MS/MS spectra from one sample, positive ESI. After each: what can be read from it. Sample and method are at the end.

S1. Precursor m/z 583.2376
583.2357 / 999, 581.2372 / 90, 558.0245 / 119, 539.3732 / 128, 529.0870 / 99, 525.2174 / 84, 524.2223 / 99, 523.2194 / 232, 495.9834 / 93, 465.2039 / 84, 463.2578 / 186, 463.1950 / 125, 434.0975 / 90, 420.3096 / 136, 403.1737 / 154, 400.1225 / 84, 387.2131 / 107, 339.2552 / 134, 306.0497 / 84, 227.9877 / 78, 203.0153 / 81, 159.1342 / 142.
Best ion formula, uncertain: C26H40NaO13+. A better scan would help confirm this. It comes off at 216 s.

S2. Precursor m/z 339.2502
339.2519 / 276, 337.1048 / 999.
Best ion formula, uncertain: C18H36NaO4+. A better scan would help confirm this. Some main peaks are unassigned, so the spectrum may be mixed. It comes off at 216 s.

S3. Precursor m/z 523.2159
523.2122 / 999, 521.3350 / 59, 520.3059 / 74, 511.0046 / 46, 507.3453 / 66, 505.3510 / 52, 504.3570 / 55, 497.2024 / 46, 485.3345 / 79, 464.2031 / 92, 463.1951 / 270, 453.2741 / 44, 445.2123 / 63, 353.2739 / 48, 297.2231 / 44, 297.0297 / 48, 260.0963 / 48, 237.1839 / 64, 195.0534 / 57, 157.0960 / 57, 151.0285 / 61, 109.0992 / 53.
Best ion formula, uncertain: C24H36NaO11+. A better scan would help confirm this. It comes off at 217 s.

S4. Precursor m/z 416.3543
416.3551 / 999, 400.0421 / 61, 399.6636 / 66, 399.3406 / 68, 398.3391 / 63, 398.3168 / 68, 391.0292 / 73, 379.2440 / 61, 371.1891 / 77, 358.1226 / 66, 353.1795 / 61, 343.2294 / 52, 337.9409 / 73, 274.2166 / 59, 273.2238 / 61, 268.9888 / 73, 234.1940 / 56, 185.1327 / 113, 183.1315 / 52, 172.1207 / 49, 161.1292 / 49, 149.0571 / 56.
Best ion formula, uncertain: C27H46NO2+. It comes off at 217 s.

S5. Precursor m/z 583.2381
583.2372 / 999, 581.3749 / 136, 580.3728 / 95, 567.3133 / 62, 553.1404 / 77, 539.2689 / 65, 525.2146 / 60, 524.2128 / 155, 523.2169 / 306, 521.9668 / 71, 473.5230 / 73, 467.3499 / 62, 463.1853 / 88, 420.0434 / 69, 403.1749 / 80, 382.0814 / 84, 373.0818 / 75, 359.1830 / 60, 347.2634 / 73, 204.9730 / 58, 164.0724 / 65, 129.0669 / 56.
Best ion formula, uncertain: C26H40NaO13+. A better scan would help confirm this. It comes off at 217 s.

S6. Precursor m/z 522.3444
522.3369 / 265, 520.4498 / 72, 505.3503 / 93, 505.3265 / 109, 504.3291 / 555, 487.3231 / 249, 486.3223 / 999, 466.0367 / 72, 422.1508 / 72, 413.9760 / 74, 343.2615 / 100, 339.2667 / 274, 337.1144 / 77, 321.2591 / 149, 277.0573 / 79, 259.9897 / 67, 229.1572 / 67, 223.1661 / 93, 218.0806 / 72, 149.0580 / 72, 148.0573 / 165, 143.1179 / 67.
Best ion formula, uncertain: C29H48NO7+. Class: Steroids and steroid derivatives. Confidence 0.77. It comes off at 222 s.
Assigned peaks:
- 522.3369: C29H48NO7+ precursor
- 504.3291: C29H46NO6+ (H2O lost)
- 486.3223: C29H44NO5+ (2 H2O lost)
- 343.2615: C23H35O2+
- 339.2667: C24H35O+
- 321.2591: C17H37O5+
- 229.1572: C16H21O+
- 223.1661: C14H23O2+
- 218.0806: C12H12NO3+

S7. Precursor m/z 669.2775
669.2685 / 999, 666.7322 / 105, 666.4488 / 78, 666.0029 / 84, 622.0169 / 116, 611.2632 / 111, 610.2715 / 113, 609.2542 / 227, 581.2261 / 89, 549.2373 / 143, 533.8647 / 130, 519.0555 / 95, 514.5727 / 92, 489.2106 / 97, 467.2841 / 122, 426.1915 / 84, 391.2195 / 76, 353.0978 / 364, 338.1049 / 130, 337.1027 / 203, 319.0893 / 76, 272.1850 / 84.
Neutral losses: C2H4O2 to 609.2542, C6H12O6 to 489.2106. Tentative formulas, best first: C36H40F3N2O7+ (score 0.35, explains 68%). It comes off at 223 s.

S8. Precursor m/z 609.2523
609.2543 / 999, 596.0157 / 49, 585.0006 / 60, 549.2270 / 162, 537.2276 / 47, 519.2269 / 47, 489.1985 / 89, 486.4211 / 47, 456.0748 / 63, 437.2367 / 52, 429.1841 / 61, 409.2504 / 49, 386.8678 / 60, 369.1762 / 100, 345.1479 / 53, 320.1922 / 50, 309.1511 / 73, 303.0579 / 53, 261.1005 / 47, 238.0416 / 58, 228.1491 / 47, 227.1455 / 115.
Ion formula C28H42NaO13+; adduct and structure open. A better scan would help confirm this. It comes off at 223 s.

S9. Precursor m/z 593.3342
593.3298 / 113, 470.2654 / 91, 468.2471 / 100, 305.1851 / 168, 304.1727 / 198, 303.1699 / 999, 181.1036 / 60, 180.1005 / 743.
[M+H]+ of C33H44N4O6; best candidate, uncertain: Urobilinogen, CCC1=C(C)C(Cc2[nH]c(Cc3[nH]c(CC4NC(=O)C(C)=C4CC)c(C)c3CCC(=O)O)c(CCC(=O)O)c2C)NC1=O. Class: Tetrapyrroles and derivatives. Confidence 0.64. It comes off at 224 s.
Assigned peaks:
- 593.3298: C33H45N4O6+ precursor
- 305.1851: C17H25N2O3+
- 180.1005: C10H14NO2+
Possible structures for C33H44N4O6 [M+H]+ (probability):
- Urobilinogen, CCC1=C(C)C(Cc2[nH]c(Cc3[nH]c(CC4NC(=O)C(C)=C4CC)c(C)c3CCC(=O)O)c(CCC(=O)O)c2C)NC1=O: 64%
- CCC1=C(C)C(Cc2[nH]c(Cc3[nH]c(CC4NC(=O)C(CC)=C4C)c(C)c3CCC(=O)O)c(CCC(=O)O)c2C)NC1=O: 6%
- not listed: 30%

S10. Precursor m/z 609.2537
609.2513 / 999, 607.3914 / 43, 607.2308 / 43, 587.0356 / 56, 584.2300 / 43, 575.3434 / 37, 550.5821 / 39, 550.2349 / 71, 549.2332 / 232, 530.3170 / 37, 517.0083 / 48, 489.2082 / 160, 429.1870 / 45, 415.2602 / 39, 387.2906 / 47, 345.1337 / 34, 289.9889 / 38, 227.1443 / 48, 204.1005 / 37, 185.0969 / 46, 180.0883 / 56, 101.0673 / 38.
C28H42NaO13+; most likely C28H42O13 as [M+Na]+. No structure assigned. A better scan would help confirm this. Confidence 0.88. It comes off at 225 s.
Assigned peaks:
- 609.2513: C28H42NaO13+ precursor
- 429.1870: C22H30NaO7+
- 345.1337: C19H21O6+
- 227.1443: C16H19O+
- 185.0969: C13H13O+

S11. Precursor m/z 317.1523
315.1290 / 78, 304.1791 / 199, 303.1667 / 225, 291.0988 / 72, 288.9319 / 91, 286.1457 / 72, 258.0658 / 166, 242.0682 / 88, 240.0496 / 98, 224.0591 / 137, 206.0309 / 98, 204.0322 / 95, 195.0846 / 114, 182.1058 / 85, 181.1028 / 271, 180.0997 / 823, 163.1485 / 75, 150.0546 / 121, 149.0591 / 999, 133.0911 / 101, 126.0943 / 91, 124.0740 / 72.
C17H21N2O4+; most likely C17H20N2O4 as [M+H]+. No structure assigned. A better scan would help confirm this. Confidence 0.74. It comes off at 225 s.
Assigned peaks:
- 180.0997: C10H14NO2+
- 150.0546: C8H8NO2+
- 149.0591: C9H9O2+
- 124.0740: C7H10NO+

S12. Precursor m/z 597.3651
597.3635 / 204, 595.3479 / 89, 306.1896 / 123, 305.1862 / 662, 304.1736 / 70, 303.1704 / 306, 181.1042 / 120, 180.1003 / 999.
[M+H]+ of C33H48N4O6, probably Stercobilinogen, CCC1C(=O)NC(Cc2[nH]c(Cc3[nH]c(CC4NC(=O)C(C)C4CC)c(C)c3CCC(=O)O)c(CCC(=O)O)c2C)C1C. Class: Tetrapyrroles and derivatives. Confidence 0.72. It comes off at 227 s.
Assigned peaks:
- 597.3635: C33H49N4O6+ precursor
- 180.1003: C10H14NO2+
Possible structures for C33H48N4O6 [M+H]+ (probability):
- Stercobilinogen, CCC1C(=O)NC(Cc2[nH]c(Cc3[nH]c(CC4NC(=O)C(C)C4CC)c(C)c3CCC(=O)O)c(CCC(=O)O)c2C)C1C: 72%
- not listed: 28%

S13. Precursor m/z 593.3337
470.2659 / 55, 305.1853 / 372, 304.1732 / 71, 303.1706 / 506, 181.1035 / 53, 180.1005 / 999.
[M+H]+ of C33H44N4O6; best candidate, uncertain: Urobilinogen, CCC1=C(C)C(Cc2[nH]c(Cc3[nH]c(CC4NC(=O)C(C)=C4CC)c(C)c3CCC(=O)O)c(CCC(=O)O)c2C)NC1=O. Confidence 0.63. It comes off at 227 s.
Assigned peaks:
- 305.1853: C17H25N2O3+
- 180.1005: C10H14NO2+
Possible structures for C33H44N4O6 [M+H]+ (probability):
- Urobilinogen, CCC1=C(C)C(Cc2[nH]c(Cc3[nH]c(CC4NC(=O)C(C)=C4CC)c(C)c3CCC(=O)O)c(CCC(=O)O)c2C)NC1=O: 63%
- CCC1=C(C)C(Cc2[nH]c(Cc3[nH]c(CC4NC(=O)C(CC)=C4C)c(C)c3CCC(=O)O)c(CCC(=O)O)c2C)NC1=O: 6%
- not listed: 31%

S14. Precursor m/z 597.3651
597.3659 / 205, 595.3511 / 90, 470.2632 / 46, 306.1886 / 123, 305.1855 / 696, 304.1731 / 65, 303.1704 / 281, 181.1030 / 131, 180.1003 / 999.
[M+H]+ of C33H48N4O6, probably Stercobilinogen, CCC1C(=O)NC(Cc2[nH]c(Cc3[nH]c(CC4NC(=O)C(C)C4CC)c(C)c3CCC(=O)O)c(CCC(=O)O)c2C)C1C. Class: Tetrapyrroles and derivatives. Confidence 0.72. It comes off at 228 s.
Assigned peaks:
- 597.3659: C33H49N4O6+ precursor
- 180.1003: C10H14NO2+
Possible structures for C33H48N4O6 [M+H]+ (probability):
- Stercobilinogen, CCC1C(=O)NC(Cc2[nH]c(Cc3[nH]c(CC4NC(=O)C(C)C4CC)c(C)c3CCC(=O)O)c(CCC(=O)O)c2C)C1C: 72%
- not listed: 28%

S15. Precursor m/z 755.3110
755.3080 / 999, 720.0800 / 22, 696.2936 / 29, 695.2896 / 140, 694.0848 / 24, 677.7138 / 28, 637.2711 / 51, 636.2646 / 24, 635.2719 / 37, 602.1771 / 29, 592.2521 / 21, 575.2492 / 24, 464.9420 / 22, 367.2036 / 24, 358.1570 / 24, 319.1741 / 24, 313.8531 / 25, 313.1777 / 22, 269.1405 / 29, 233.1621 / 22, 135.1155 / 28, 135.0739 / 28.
Best ion formula, uncertain: C34H52NaO17+. A better scan would help confirm this. Confidence 0.75. It comes off at 231 s.
Assigned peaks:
- 755.3080: C34H52NaO17+ precursor
- 635.2719: C32H43O13+

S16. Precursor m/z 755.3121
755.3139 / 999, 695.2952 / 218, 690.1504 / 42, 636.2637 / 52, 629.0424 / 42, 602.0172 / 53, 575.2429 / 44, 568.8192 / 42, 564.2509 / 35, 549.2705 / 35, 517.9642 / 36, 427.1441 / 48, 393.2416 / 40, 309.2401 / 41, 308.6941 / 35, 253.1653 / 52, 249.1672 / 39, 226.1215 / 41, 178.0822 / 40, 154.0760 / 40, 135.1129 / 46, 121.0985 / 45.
Best ion formula, uncertain: C34H52NaO17+. A better scan would help confirm this. Confidence 0.71. It comes off at 232 s.
Assigned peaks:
- 755.3139: C34H52NaO17+ precursor
- 695.2952: C34H47O15+ (H5NaO2 lost)
- 575.2429: C28H40NaO11+
- 253.1653: C11H25O6+
- 249.1672: C12H25O5+

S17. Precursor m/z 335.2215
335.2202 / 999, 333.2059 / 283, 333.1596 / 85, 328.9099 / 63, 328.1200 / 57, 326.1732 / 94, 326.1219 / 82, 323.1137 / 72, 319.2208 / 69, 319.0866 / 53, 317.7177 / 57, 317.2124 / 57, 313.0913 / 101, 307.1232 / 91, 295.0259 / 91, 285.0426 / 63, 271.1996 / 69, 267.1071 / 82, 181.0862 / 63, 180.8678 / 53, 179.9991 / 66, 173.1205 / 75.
Best ion formula, uncertain: C20H31O4+. It comes off at 232 s.

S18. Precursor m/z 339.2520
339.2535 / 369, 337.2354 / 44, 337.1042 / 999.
Best ion formula, uncertain: C18H36NaO4+. Some main peaks are unassigned, so the spectrum may be mixed. It comes off at 234 s.

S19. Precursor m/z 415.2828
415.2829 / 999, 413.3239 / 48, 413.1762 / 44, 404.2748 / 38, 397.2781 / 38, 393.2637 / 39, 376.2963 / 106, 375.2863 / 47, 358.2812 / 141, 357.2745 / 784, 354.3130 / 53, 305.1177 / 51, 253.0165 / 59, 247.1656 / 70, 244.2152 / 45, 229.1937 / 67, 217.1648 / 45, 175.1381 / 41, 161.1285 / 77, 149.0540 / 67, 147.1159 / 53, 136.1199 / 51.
C24H40NaO4+; most likely C24H40O4 as [M+Na]+. No structure assigned. Class: Steroids and steroid derivatives. A better scan would help confirm this. Confidence 0.85. It comes off at 234 s.
Assigned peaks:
- 415.2829: C24H40NaO4+ precursor
- 147.1159: C11H15+
Possible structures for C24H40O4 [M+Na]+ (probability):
- Deoxycholic acid, CC(CCC(=O)O)C1CCC2C3CCC4CC(O)CCC4(C)C3CC(O)C12C: 8%
- ChenoDeoxyCholic acid, CC(CCC(=O)O)C1CCC2C3C(O)CC4CC(O)CCC4(C)C3CCC12C: 3%
- not listed: 89%

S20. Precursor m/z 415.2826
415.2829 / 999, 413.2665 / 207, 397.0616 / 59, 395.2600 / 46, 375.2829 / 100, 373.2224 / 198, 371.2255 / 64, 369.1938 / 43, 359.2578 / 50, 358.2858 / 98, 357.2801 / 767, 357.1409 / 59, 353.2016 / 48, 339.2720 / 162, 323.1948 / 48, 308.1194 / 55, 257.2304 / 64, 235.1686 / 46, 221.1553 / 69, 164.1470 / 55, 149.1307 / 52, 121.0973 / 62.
Best ion formula, uncertain: C24H40NaO4+. A better scan would help confirm this. Confidence 0.83. It comes off at 235 s.
Assigned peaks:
- 415.2829: C24H40NaO4+ precursor
- 357.2801: C24H37O2+ (H3NaO2 lost)
- 235.1686: C15H23O2+

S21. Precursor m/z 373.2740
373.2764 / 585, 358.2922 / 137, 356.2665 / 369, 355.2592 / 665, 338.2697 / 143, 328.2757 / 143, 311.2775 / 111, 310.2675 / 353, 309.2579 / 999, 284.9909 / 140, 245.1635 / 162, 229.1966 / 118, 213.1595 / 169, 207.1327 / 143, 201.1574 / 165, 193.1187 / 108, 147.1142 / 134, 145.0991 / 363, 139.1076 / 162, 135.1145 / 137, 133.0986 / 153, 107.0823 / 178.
Best ion formula, uncertain: C24H37O3+. It comes off at 237 s.

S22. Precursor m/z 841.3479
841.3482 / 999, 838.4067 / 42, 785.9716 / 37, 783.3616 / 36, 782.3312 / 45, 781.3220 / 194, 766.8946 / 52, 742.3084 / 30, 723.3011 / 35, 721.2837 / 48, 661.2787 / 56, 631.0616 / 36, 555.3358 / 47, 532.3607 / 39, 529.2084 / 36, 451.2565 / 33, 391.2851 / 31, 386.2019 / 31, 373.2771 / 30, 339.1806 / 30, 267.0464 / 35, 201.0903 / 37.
Neutral losses: C2H4O2 to 781.3220, C6H12O6 to 661.2787. It comes off at 238 s.

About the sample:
Sample origin: Homo sapiens
Mass spectrometer: maXis
Study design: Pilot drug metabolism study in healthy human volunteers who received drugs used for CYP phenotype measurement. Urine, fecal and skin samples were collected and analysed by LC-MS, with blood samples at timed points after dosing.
Clinical group: healthy
Material: feces
Study: DrugMetabolism
Keywords: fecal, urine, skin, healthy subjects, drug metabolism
